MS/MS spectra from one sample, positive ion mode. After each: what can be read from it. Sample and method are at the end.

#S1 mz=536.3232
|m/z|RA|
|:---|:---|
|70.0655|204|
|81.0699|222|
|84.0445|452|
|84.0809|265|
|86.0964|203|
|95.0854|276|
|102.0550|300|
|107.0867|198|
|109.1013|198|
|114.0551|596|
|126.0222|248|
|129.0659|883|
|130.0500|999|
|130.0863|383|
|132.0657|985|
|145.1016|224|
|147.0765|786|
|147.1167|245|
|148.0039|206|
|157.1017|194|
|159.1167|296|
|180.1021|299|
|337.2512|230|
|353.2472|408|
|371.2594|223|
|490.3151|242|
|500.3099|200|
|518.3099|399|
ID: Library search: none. No confident formula. By mass alone: 159.1167 C12H15+, 157.1017 C12H13+, 147.1167 C11H15+, 145.1016 C11H13+, 132.0657 C5H10NO3+, 130.0500 C5H8NO3+, 114.0551 C5H8NO2+, 109.1013 C8H13+, 107.0867 C8H11+, 102.0550 C4H8NO2+, 95.0854 C7H11+, 86.0964 C5H12N+, 84.0809 C5H10N+, 84.0445 C4H6NO+, 81.0699 C6H9+, 70.0655 C4H8N+. tR 205 s.

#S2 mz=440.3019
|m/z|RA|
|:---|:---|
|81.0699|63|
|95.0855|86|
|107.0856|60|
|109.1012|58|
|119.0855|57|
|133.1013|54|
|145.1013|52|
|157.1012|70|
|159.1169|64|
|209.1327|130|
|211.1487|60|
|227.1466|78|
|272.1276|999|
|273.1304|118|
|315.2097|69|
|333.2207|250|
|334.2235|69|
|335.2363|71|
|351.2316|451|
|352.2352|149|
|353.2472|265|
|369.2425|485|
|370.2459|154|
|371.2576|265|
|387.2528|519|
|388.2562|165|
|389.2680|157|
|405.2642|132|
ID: Likely formula C24H38O6 ([M+NH4]+, ion C24H42NO6+). tR 210 s.

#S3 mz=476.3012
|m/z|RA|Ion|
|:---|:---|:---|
|70.0654|304|C4H8N+|
|81.0700|418|C6H9+|
|86.0974|289|C5H12N+|
|90.0550|585|C3H8NO2+|
|93.0700|306|C7H9+|
|95.0866|422|C7H11+|
|107.0857|380|C8H11+|
|109.1013|292|C8H13+|
|119.0859|286|C9H11+|
|121.1013|339|C9H13+|
|126.0222|800||
|133.1015|345|C10H13+|
|137.0600|291|C8H9O2+|
|145.1014|353|C11H13+|
|159.1169|401|C12H15+|
|199.1483|309|C15H19+|
|209.1328|849|C16H17+|
|213.1676|344||
|227.1435|452|C16H19O+|
|229.1615|313||
|323.2359|765|C23H31O+|
|333.2210|422|C24H29O+|
|335.2363|349|C24H31O+|
|351.2321|979|C24H31O2+|
|352.2369|379||
|369.2420|816|C24H33O3+|
|432.3111|454|C26H42NO4+ (CO2 lost)|
|476.3022|999|C27H42NO6+ (precursor)|
ID: Best ion formula, uncertain: C27H42NO6+. tR 212 s.

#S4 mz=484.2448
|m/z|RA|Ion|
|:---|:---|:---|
|81.0701|95|C6H9+|
|86.0973|62|C5H12N+|
|93.0700|56|C7H9+|
|95.0855|84|C7H11+|
|104.1081|66|C5H14NO+|
|107.0867|84|C8H11+|
|109.1012|76|C8H13+|
|119.0859|55|C9H11+|
|121.1012|74|C9H13+|
|126.0238|57||
|133.1014|65|C10H13+|
|145.1014|60|C11H13+|
|147.1169|62|C11H15+|
|148.0777|84||
|152.0705|118|C8H10NO2+|
|159.1171|66|C12H15+|
|166.0862|158|C9H12NO2+|
|168.1017|75|C9H14NO2+|
|180.1019|303|C10H14NO2+|
|194.0818|92|C10H12NO3+|
|303.1694|59|C17H23N2O3+|
|331.1646|201|C18H23N2O4+|
|332.1739|54||
|353.2484|54|C24H33O2+|
|359.1173|57||
|359.1601|999|C19H23N2O5+|
|360.1636|232||
|371.2577|60||
ID: Likely formula C26H33N3O6 ([M+H]+, ion C26H34N3O6+). tR 222 s.

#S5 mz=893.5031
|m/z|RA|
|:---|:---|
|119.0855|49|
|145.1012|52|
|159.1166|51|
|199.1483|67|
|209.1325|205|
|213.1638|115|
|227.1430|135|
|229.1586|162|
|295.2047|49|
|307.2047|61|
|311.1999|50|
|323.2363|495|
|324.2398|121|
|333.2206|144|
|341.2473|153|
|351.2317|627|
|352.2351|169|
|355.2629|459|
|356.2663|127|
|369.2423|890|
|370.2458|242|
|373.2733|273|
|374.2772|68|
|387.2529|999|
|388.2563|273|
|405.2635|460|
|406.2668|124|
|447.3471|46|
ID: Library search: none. No confident formula. By mass alone: 159.1166 C12H15+, 145.1012 C11H13+. tR 232 s.

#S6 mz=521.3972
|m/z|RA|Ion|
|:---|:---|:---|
|81.0700|326|C6H9+|
|84.0808|612|C5H10N+|
|93.0700|200|C7H9+|
|95.0855|327|C7H11+|
|97.1012|204|C7H13+|
|107.0855|370|C8H11+|
|109.1025|322||
|118.0862|231|C5H12NO2+|
|119.0870|222||
|121.1013|247|C9H13+|
|126.0220|819||
|129.1023|539|C6H13N2O+|
|130.0864|400|C6H12NO2+|
|132.0656|304|C5H10NO3+|
|133.1031|262||
|135.1186|224||
|145.1011|245|C11H13+|
|147.1165|419|C11H15+|
|150.0604|212||
|159.1190|327||
|161.1323|241|C12H17+|
|199.1489|226|C15H19+|
|379.3020|203|C27H39O+|
|398.2070|234||
|485.3753|344|C30H49N2O3+ (2 H2O lost)|
|503.3861|415|C30H51N2O4+ (H2O lost)|
|504.3242|514||
|521.3964|999|C30H53N2O5+ (precursor)|
ID: [M+H]+ of C30H52N2O5; probably Lys-CDCA, CC(CCC(=O)NC(CCCCN)C(=O)O)C1CCC2C3C(O)CC4CC(O)CCC4(C)C3CCC12C or a near isomer. Likely class: Steroids and steroid derivatives. tR 236 s.

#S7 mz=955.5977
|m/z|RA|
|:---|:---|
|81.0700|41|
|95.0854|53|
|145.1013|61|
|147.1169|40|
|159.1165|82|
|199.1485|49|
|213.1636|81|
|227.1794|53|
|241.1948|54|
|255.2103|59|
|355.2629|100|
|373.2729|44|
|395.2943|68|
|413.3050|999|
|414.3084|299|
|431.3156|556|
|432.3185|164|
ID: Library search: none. No confident formula. By mass alone: 159.1165 C12H15+, 145.1013 C11H13+, 95.0854 C7H11+. tR 238 s.

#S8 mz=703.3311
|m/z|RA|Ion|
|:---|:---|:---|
|86.0973|45|C5H12N+|
|145.1013|101|C11H13+|
|251.1790|83|C19H23+|
|282.1612|43|C17H20N3O+|
|290.1014|140|C15H16NO5+|
|292.1176|61|C15H18NO5+|
|297.1526|47||
|297.1841|999|C20H25O2+|
|298.1873|194||
|323.1381|49|C19H19N2O3+|
|343.1649|259|C19H23N2O4+|
|353.2461|59||
|381.1443|162|C21H21N2O5+|
|382.1497|77||
|411.1540|79||
|437.1693|48||
|453.1660|166|C24H25N2O7+|
|454.1720|135||
|455.1803|181||
|456.1865|59||
|578.2498|218||
|579.2531|89||
|591.3180|57|C33H43N4O6+|
|703.3336|64|C38H47N4O9+ (precursor)|
ID: Likely formula C38H46N4O9 ([M+H]+, ion C38H47N4O9+). tR 241 s.

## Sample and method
Organism or sample type: Mus musculus
Mass spectrometer: Q-Exactive
Preparation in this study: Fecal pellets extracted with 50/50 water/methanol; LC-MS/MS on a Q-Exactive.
Medium: high-fat diet
Genotype: LDLR knockout
Dose: 8 weeks
Material: feces
Cage: 4
Extract: 50/50 water/methanol
Treatment: room air control
Time: collection 17
Latitude and longitude as deposited: 32.84 N, 117.26 W
Setting: On counter
Data set: Mouse Fecal Metabolites
Repository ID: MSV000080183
